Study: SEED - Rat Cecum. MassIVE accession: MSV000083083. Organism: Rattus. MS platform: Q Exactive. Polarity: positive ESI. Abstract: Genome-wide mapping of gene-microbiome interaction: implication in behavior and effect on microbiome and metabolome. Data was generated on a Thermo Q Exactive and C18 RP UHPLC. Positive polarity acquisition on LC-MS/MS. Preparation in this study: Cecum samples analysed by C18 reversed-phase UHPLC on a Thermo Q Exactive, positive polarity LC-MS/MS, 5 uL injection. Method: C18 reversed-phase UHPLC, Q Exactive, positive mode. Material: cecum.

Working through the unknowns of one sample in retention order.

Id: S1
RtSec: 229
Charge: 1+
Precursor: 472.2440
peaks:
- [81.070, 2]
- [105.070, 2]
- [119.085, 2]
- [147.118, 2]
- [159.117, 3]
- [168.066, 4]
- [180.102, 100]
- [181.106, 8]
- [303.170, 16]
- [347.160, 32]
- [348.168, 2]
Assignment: Formula candidates: C25H34N3O6+ 0.52. Top candidate: [M+H]+ of C25H33N3O6. Assuming C25H34N3O6+: fragment formulas: 347.160 C18H23N2O5+, 303.170 C17H23N2O3+, 180.102 C10H14NO2+, 168.066 C8H10NO3+.

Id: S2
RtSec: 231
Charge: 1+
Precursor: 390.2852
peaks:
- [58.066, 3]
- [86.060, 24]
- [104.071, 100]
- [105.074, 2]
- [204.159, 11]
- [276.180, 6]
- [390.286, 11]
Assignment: Formula candidates: C20H40NO6+ 0.88. Assuming C20H40NO6+: assigned ions: 276.180 C13H26NO5+, 204.159 C10H22NO3+, 104.071 C4H10NO2+, 86.060 C4H8NO+.

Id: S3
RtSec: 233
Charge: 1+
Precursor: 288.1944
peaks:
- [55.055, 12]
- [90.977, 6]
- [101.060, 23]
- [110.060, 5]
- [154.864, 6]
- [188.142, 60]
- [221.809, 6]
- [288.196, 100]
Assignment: Best ion formula, uncertain: C18H26NO2+. This scan alone may not settle the call.

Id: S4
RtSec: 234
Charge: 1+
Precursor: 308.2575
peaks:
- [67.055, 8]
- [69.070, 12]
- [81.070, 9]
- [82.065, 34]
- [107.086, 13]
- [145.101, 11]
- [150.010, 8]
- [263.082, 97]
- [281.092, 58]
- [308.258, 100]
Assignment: Small ions: 107.086 C8H11+, 82.065 C5H8N+, 81.070 C6H9+, 69.070 C5H9+, 67.055 C5H7+.

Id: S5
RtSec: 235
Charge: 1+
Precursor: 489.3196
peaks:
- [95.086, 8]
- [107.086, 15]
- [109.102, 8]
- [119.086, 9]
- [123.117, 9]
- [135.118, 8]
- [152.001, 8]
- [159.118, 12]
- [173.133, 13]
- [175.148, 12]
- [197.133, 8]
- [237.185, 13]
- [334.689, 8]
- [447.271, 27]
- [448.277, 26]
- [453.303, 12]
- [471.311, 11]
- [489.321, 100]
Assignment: Best ion formula, uncertain: C29H45O6+. This scan alone may not settle the call.
Peak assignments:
  95.086 C7H11+
  107.086 C8H11+
  109.102 C8H13+
  119.086 C9H11+
  123.117 C9H15+
  135.118 C10H15+
  159.118 C12H15+
  173.133 C13H17+
  175.148 C13H19+
  197.133 C15H17+
  237.185 C15H25O2+
  471.311 C29H43O5+
  489.321 C29H45O6+ precursor

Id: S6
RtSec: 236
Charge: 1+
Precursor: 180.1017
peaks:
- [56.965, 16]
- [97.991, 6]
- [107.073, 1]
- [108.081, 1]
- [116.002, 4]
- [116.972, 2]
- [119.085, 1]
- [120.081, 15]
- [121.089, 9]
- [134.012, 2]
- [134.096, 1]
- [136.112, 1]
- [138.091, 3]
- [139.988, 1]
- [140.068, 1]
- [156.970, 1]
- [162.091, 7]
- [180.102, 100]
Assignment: Composition C10H14NO2+; not identified further.
Peak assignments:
  120.081 C8H10N+
  121.089 C8H11N+•
  134.096 C9H12N+
  138.091 C8H12NO+
  162.091 C10H12NO+
  180.102 C10H14NO2+ precursor

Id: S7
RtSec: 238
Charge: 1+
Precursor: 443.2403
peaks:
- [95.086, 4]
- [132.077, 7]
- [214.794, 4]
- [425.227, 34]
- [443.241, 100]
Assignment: Best ion formula, uncertain: C24H36NaO6+.

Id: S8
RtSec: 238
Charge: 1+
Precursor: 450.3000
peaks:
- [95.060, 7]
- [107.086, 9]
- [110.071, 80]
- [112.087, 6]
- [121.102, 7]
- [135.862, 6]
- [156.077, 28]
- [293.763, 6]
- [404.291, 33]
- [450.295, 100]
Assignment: Small ions: 156.077 C6H10N3O2+, 121.102 C9H13+, 112.087 C5H10N3+, 110.071 C5H8N3+, 107.086 C8H11+, 95.060 C5H7N2+. Commonly read as 110.071 (histidine immonium), though other structures fit.

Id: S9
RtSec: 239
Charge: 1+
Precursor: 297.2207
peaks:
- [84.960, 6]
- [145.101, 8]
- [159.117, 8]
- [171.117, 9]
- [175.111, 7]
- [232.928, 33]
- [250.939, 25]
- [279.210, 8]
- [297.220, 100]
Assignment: Composition C21H29O+; not identified further. This scan alone may not settle the call.

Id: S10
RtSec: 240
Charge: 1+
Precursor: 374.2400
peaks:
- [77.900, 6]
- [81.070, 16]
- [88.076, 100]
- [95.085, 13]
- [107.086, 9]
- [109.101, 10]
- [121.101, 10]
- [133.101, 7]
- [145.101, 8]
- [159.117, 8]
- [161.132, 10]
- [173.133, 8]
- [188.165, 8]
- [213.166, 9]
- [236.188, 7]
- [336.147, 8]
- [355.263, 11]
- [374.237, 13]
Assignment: Small ions: 173.133 C13H17+, 159.117 C12H15+, 145.101 C11H13+, 133.101 C10H13+, 121.101 C9H13+, 109.101 C8H13+, 107.086 C8H11+, 95.085 C7H11+, 88.076 C4H10NO+, 81.070 C6H9+.

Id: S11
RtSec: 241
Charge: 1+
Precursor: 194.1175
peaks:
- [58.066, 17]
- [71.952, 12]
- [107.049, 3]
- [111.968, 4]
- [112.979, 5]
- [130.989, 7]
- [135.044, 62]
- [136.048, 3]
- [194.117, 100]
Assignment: Ion C11H16NO2+, likely [M]+ of C11H16NO2; structure open.
Ranked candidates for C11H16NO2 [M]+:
  (4-carboxyphenyl)methyl-trimethylazanium, C[N+](C)(C)Cc1ccc(C(=O)O)cc1, p=0.48
  (3-carboxyphenyl)methyl-trimethylazanium, C[N+](C)(C)Cc1cccc(C(=O)O)c1, p=0.03
  not listed, p=0.49
Peak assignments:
  58.066 C3H8N+
  107.049 C7H7O+
  135.044 C8H7O2+
  194.117 C11H16NO2+ precursor

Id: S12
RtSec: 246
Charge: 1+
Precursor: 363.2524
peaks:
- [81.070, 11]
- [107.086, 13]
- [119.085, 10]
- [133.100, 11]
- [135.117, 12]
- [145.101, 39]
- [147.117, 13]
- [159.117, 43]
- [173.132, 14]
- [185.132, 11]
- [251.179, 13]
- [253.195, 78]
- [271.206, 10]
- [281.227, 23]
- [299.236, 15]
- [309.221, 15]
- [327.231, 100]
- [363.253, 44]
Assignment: Ion C22H35O4+, likely [M+H]+ of C22H34O4; structure open. Class: Steroids and steroid derivatives.
Ranked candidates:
  Dinorhyocholic acid, CC(C(=O)O)C1CCC2C3C(O)C(O)C4CC(O)CCC4(C)C3CCC12C as [M+H-H2O]+, p=0.12
  CC1C(=O)OC2CC3C4CCC5CC(O)C(O)CC5(C)C4CCC3(C)C21 as [M+H]+, p=0.09
  CC(C(=O)O)C1CCC2C3CCC4CC(O)CCC4(C)C3C(=O)CC12C as [M+H]+, p=0.08
  Dinoravicholic acid, CC(C(=O)O)C1C(O)CC2C3C(O)CC4CC(O)CCC4(C)C3CCC21C as [M+H-H2O]+, p=0.07
  not listed, p=0.64
Peak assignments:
  81.070 C6H9+
  107.086 C8H11+
  119.085 C9H11+
  135.117 C10H15+
  145.101 C11H13+
  147.117 C11H15+
  159.117 C12H15+
  173.132 C13H17+
  185.132 C14H17+
  251.179 C19H23+
  253.195 C19H25+
  271.206 C19H27O+
  299.236 C21H31O+
  309.221 C22H29O+
  327.231 C22H31O2+
  363.253 C22H35O4+ precursor

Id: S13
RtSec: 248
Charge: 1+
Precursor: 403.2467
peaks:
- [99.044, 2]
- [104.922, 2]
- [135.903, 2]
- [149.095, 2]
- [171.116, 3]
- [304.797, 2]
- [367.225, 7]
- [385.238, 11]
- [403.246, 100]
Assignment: Ion C24H35O5+, likely [M+H]+ of C24H34O5; structure open. Class: Steroids and steroid derivatives.
Ranked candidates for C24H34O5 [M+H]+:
  Dehydrocholic acid, CC(CCC(=O)O)C1CCC2C3C(=O)CC4CC(=O)CCC4(C)C3CC(=O)C12C, p=0.30
  not listed, p=0.70
Peak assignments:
  99.044 C5H7O2+
  149.095 C10H13O+
  171.116 C13H15+
  385.238 C24H33O4+
  403.246 C24H35O5+ precursor

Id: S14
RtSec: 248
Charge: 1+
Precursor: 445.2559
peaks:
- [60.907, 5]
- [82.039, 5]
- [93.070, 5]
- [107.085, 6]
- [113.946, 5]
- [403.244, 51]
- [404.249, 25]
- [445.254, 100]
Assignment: Best ion formula, uncertain: C24H38NaO6+.
Peak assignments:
  93.070 C7H9+
  107.085 C8H11+
  403.244 C22H36NaO5+
  445.254 C24H38NaO6+ precursor

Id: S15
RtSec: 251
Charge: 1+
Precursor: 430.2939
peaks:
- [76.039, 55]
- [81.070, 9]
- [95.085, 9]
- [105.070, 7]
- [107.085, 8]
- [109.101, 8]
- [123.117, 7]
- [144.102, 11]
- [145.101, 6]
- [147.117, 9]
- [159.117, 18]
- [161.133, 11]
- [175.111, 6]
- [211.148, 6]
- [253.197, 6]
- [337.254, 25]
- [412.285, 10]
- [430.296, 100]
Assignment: [M+H-2H2O]+ of C26H43NO6, probably glycohyocholic acid, CC(CCC(=O)NCC(=O)O)C1CCC2C3C(O)C(O)C4CC(O)CCC4(C)C3CCC12C.
Ranked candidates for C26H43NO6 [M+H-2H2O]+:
  glycohyocholic acid, CC(CCC(=O)NCC(=O)O)C1CCC2C3C(O)C(O)C4CC(O)CCC4(C)C3CCC12C, p=0.80
  not listed, p=0.20
Peak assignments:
  76.039 C2H6NO2+
  81.070 C6H9+
  95.085 C7H11+
  105.070 C8H9+
  107.085 C8H11+
  109.101 C8H13+
  123.117 C9H15+
  144.102 C7H14NO2+
  145.101 C11H13+
  147.117 C11H15+
  159.117 C12H15+
  161.133 C12H17+
  175.111 C12H15O+
  211.148 C16H19+
  412.285 C26H38NO3+
  430.296 C26H40NO4+ precursor

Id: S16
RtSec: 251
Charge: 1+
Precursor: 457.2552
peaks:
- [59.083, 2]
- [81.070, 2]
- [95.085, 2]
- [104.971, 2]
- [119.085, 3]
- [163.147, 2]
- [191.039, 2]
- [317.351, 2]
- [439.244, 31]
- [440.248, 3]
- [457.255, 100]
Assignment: Ion C25H38NaO6+, likely [M+Na]+ of C25H38O6; structure open. Class: Prenol lipids.
Peak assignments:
  81.070 C6H9+
  95.085 C7H11+
  119.085 C9H11+
  163.147 C12H19+
  439.244 C25H36NaO5+
  457.255 C25H38NaO6+ precursor

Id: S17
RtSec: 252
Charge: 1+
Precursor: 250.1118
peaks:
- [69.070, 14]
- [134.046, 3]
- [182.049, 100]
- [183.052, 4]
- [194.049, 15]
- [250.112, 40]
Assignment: Tentatively N-(3-methylbut-2-enyl)-2-methylsulfanyl-7H-purin-6-amine, CSc1nc(NCC=C(C)C)c2[nH]cnc2n1 (C11H15N5S, [M+H]+).
Ranked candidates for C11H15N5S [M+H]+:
  N-(3-methylbut-2-enyl)-2-methylsulfanyl-7H-purin-6-amine, CSc1nc(NCC=C(C)C)c2[nH]cnc2n1, p=0.62
  not listed, p=0.38
Peak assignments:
  69.070 C5H9+
  182.049 C6H8N5S+
  194.049 C7H8N5S+
  250.112 C11H16N5S+ precursor

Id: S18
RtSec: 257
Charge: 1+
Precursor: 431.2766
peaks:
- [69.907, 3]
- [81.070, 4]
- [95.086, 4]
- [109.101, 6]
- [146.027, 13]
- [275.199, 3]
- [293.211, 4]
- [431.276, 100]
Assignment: Best ion formula, uncertain: C24H40NaO5+. This scan alone may not settle the call.
Peak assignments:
  81.070 C6H9+
  95.086 C7H11+
  109.101 C8H13+
  275.199 C16H28NaO2+
  293.211 C18H29O3+
  431.276 C24H40NaO5+ precursor

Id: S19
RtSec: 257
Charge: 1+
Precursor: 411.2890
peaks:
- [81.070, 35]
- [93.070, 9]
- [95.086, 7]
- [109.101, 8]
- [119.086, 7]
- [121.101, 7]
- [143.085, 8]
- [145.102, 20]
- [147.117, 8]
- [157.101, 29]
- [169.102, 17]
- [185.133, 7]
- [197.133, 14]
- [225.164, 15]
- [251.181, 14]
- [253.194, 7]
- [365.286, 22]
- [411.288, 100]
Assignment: Ion C27H39O3+, likely [M+H-2H2O]+ of C27H42O5; structure open. Class: Steroids and steroid derivatives.
Peak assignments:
  81.070 C6H9+
  93.070 C7H9+
  95.086 C7H11+
  109.101 C8H13+
  119.086 C9H11+
  121.101 C9H13+
  143.085 C11H11+
  145.102 C11H13+
  147.117 C11H15+
  157.101 C12H13+
  169.102 C13H13+
  185.133 C14H17+
  197.133 C15H17+
  225.164 C17H21+
  253.194 C19H25+
  411.288 C27H39O3+ precursor

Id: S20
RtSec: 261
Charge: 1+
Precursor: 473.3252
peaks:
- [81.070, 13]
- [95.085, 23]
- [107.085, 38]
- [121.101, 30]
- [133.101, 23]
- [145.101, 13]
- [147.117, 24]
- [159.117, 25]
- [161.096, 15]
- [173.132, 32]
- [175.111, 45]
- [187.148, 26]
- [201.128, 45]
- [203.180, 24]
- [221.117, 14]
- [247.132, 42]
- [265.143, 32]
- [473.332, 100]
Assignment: Small ions: 173.132 C13H17+, 159.117 C12H15+, 147.117 C11H15+, 145.101 C11H13+, 133.101 C10H13+, 121.101 C9H13+, 107.085 C8H11+, 95.085 C7H11+, 81.070 C6H9+.

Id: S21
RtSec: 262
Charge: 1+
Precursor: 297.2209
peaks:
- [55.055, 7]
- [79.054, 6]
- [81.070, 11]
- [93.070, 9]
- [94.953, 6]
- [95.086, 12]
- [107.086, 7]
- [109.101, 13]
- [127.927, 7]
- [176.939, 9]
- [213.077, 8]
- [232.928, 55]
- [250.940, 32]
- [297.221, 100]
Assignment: Composition C21H29O+; not identified further. This scan alone may not settle the call.

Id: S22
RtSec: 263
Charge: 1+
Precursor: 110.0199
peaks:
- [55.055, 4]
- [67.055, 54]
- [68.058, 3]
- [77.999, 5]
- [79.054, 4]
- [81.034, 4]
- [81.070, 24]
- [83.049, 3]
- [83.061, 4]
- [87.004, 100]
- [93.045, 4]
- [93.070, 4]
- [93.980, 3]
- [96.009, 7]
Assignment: Likely magnesium adduct ion: MgC2H4N3O+. This scan alone may not settle the call.

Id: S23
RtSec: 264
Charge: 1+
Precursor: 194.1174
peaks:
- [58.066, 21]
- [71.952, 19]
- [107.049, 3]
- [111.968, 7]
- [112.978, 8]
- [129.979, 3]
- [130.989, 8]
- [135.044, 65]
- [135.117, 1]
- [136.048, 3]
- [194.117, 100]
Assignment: Ion C11H16NO2+, likely [M]+ of C11H16NO2; structure open.
Ranked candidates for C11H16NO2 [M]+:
  (4-carboxyphenyl)methyl-trimethylazanium, C[N+](C)(C)Cc1ccc(C(=O)O)cc1, p=0.48
  (3-carboxyphenyl)methyl-trimethylazanium, C[N+](C)(C)Cc1cccc(C(=O)O)c1, p=0.03
  not listed, p=0.49
Peak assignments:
  58.066 C3H8N+
  107.049 C7H7O+
  135.044 C8H7O2+
  194.117 C11H16NO2+ precursor

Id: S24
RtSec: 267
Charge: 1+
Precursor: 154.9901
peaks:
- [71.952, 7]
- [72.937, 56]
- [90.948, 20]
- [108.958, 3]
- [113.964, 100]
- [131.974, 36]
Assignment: Reads as inorganic or metal-containing ion.

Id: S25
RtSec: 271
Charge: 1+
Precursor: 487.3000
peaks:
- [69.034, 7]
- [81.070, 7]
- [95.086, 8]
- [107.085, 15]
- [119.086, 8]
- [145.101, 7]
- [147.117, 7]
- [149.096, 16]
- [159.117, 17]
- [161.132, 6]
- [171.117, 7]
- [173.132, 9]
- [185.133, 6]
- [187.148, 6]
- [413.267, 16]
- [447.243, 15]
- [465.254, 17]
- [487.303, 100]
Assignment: Small ions: 173.132 C13H17+, 171.117 C13H15+, 159.117 C12H15+, 149.096 C10H13O+, 147.117 C11H15+, 145.101 C11H13+, 119.086 C9H11+, 107.085 C8H11+, 95.086 C7H11+, 81.070 C6H9+, 69.034 C4H5O+.
